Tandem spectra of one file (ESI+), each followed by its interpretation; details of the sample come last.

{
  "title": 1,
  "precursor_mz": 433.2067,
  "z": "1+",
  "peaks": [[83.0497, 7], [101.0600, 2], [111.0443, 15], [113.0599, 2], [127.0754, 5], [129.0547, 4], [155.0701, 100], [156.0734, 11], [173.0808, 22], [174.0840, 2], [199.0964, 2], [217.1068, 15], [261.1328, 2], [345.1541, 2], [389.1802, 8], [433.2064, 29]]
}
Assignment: Tentatively 1,4,7,14,17,20-hexaoxacyclohexacosane-8,13,21,26-tetrone, O=C1CCCCC(=O)OCCOCCOC(=O)CCCCC(=O)OCCOCCO1 (C20H32O10, [M+H]+). Likely class: Carboxylic acids and derivatives. (p = 0.67). Retention 577 s.
Peaks:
433.2064 precursor
389.1802 C18H29O9+
217.1068 C10H17O5+
129.0547 C6H9O3+
127.0754 C7H11O2+
111.0443 C6H7O2+
83.0497 C5H7O+
Ranked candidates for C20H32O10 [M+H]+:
0.67 1,4,7,14,17,20-hexaoxacyclohexacosane-8,13,21,26-tetrone, O=C1CCCCC(=O)OCCOCCOC(=O)CCCCC(=O)OCCOCCO1
0.33 none of these

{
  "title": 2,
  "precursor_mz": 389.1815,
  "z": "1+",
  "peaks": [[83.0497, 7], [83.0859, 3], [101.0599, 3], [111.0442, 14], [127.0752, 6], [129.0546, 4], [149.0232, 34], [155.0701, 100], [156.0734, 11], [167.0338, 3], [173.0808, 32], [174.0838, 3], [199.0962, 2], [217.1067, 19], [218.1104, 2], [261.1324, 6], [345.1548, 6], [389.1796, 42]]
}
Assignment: Tentatively 1,4,7,14,17-pentaoxacyclotricosane-8,13,18,23-tetrone, O=C1CCCCC(=O)OCCOC(=O)CCCCC(=O)OCCOCCO1 (C18H28O9, [M+H]+). (p = 0.65). Retention 624 s.
Peaks:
389.1796 precursor
345.1548 C16H25O8+
261.1324 C12H21O6+
217.1067 C10H17O5+
149.0232 C8H5O3+
129.0546 C6H9O3+
127.0752 C7H11O2+
111.0442 C6H7O2+
83.0497 C5H7O+
Ranked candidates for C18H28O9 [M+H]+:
0.65 1,4,7,14,17-pentaoxacyclotricosane-8,13,18,23-tetrone, O=C1CCCCC(=O)OCCOC(=O)CCCCC(=O)OCCOCCO1
0.35 none of these

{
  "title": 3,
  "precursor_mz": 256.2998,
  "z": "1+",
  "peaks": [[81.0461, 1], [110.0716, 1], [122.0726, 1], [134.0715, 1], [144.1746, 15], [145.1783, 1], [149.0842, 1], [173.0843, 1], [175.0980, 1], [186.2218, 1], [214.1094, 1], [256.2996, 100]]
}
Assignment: Composition C17H38N+; not identified further. Likely class: Organonitrogen compounds. This scan alone may not settle the call. (p = 0.95). Retention 598 s.
Peaks:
256.2996 precursor
186.2218 C12H28N+
144.1746 C9H22N+

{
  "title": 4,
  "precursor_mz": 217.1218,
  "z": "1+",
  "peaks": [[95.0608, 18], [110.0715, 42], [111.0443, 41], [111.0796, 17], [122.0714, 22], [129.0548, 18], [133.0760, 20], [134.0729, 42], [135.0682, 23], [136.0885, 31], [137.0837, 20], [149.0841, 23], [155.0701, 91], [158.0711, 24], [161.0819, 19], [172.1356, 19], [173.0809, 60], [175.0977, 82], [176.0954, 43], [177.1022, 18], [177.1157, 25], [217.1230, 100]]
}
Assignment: Low-mass fragments fit 95.0608 C5H7N2+. Retention 641 s.

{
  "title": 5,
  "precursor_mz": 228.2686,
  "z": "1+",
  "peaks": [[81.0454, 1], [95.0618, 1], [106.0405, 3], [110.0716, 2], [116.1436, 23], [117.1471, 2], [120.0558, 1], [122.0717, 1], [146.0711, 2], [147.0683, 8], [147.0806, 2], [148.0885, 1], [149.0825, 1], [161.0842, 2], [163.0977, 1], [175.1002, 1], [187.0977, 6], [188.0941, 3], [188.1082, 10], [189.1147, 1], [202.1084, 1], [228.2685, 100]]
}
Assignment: Composition C15H34N+; not identified further. Retention 603 s.

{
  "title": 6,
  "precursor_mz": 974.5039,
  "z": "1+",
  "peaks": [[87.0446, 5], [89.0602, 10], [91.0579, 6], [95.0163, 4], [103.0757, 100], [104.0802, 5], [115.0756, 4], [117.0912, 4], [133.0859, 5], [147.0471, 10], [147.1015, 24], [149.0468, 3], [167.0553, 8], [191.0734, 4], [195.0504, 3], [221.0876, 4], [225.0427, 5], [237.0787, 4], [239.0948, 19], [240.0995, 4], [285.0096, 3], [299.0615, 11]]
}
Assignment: Low-mass fragments fit 89.0602 C4H9O2+, 87.0446 C4H7O2+. Retention 580 s.

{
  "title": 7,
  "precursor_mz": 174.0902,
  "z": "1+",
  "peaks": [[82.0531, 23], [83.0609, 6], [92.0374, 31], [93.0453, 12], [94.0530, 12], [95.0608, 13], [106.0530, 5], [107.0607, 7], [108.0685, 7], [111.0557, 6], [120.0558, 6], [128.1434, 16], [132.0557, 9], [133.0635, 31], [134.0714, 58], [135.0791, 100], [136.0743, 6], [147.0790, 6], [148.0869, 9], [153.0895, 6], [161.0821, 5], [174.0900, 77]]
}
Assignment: Unassigned. Retention 622 s.

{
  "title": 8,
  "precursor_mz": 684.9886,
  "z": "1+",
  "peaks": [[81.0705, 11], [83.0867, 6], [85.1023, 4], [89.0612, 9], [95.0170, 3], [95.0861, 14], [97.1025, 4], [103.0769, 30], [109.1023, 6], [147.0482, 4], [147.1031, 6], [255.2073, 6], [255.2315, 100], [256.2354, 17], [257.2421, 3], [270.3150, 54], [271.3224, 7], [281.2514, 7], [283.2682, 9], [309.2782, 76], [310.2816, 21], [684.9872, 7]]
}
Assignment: Low-mass fragments fit 109.1023 C8H13+, 103.0769 C5H11O2+, 95.0861 C7H11+, 89.0612 C4H9O2+, 83.0867 C6H11+, 81.0705 C6H9+. Retention 645 s.

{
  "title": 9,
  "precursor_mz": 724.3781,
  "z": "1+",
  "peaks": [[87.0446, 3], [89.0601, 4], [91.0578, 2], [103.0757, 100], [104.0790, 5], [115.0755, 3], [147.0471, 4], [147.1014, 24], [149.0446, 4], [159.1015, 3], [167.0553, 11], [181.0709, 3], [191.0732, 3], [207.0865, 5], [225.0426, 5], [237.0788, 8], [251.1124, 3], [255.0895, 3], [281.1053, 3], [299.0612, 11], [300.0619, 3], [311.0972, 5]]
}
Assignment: Formula candidates: C33H58NO16+ (score 0.15, explains 92%). Retention 559 s.

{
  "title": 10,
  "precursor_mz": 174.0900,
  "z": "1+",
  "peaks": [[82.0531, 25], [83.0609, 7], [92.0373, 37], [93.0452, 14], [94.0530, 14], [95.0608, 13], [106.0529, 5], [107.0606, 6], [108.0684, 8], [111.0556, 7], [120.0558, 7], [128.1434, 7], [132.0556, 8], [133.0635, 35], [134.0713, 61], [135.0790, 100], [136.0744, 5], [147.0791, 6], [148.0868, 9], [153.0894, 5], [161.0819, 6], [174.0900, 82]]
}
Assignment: No confident match or formula. Retention 595 s.

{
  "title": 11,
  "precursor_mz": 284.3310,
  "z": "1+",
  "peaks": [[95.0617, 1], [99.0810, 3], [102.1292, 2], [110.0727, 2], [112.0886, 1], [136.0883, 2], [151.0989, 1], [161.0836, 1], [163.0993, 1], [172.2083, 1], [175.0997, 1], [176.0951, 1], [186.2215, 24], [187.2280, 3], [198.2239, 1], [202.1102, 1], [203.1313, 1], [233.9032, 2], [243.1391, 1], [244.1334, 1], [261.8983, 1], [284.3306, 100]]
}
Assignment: Tentative composition C19H42N+. This scan alone may not settle the call. (p = 0.81). Retention 644 s.
Peaks:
284.3306 precursor
198.2239 C13H28N+
186.2215 C12H28N+
102.1292 C6H16N+

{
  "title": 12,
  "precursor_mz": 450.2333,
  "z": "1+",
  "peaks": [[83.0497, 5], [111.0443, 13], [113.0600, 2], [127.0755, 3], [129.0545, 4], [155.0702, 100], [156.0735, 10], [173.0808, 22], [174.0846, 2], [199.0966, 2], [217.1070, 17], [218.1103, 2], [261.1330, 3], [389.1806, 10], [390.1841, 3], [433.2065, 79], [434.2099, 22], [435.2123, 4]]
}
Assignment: Likely 1,4,7,14,17,20-hexaoxacyclohexacosane-8,13,21,26-tetrone, O=C1CCCCC(=O)OCCOCCOC(=O)CCCCC(=O)OCCOCCO1 (C20H32O10, [M+NH4]+). Likely class: Carboxylic acids and derivatives. (p = 0.74). Retention 605 s.
Peaks:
433.2065 C20H33O10+
389.1806 C18H29O9+
217.1070 C10H17O5+
111.0443 C6H7O2+
83.0497 C5H7O+
Ranked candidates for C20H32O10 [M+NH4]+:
0.74 1,4,7,14,17,20-hexaoxacyclohexacosane-8,13,21,26-tetrone, O=C1CCCCC(=O)OCCOCCOC(=O)CCCCC(=O)OCCOCCO1
0.26 none of these

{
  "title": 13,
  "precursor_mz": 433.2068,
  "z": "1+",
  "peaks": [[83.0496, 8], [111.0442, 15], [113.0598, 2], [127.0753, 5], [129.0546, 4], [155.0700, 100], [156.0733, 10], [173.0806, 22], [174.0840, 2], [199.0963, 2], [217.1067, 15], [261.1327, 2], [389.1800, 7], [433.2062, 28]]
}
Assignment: Tentatively 1,4,7,14,17,20-hexaoxacyclohexacosane-8,13,21,26-tetrone, O=C1CCCCC(=O)OCCOCCOC(=O)CCCCC(=O)OCCOCCO1 (C20H32O10, [M+H]+). (p = 0.67). Retention 624 s.
Peaks:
433.2062 precursor
389.1800 C18H29O9+
217.1067 C10H17O5+
129.0546 C6H9O3+
127.0753 C7H11O2+
111.0442 C6H7O2+
83.0496 C5H7O+
Ranked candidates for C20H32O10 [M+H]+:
0.67 1,4,7,14,17,20-hexaoxacyclohexacosane-8,13,21,26-tetrone, O=C1CCCCC(=O)OCCOCCOC(=O)CCCCC(=O)OCCOCCO1
0.33 none of these

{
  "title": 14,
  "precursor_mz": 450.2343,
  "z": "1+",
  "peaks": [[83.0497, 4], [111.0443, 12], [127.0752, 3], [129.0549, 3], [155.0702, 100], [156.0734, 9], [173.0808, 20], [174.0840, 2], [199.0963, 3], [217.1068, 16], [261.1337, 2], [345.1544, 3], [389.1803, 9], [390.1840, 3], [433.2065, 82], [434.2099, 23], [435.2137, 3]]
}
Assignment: Likely 1,4,7,14,17,20-hexaoxacyclohexacosane-8,13,21,26-tetrone, O=C1CCCCC(=O)OCCOCCOC(=O)CCCCC(=O)OCCOCCO1 (C20H32O10, [M+NH4]+). Likely class: Carboxylic acids and derivatives. (p = 0.74). Retention 641 s.
Peaks:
433.2065 C20H33O10+
389.1803 C18H29O9+
217.1068 C10H17O5+
111.0443 C6H7O2+
83.0497 C5H7O+
Ranked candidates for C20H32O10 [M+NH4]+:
0.74 1,4,7,14,17,20-hexaoxacyclohexacosane-8,13,21,26-tetrone, O=C1CCCCC(=O)OCCOCCOC(=O)CCCCC(=O)OCCOCCO1
0.26 none of these

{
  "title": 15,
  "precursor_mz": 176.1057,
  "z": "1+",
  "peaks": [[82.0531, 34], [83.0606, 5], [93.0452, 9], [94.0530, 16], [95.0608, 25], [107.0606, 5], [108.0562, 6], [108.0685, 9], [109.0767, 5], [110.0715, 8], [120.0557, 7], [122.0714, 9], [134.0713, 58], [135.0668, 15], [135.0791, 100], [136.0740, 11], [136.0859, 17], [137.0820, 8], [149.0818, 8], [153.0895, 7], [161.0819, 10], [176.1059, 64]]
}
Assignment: Low-mass fragments fit 109.0767 C6H9N2+. Retention 568 s.

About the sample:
Organism or sample type: Homo sapiens
MS platform: Q Exactive
Study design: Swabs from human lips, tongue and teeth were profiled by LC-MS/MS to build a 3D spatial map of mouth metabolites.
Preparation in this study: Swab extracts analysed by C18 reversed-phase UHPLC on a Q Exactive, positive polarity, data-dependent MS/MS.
Material: mouth swab
Method: C18 RP-UHPLC, Q Exactive, positive mode
Data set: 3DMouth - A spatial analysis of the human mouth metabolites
Keywords: Human, Swab, Mouth, Teeth
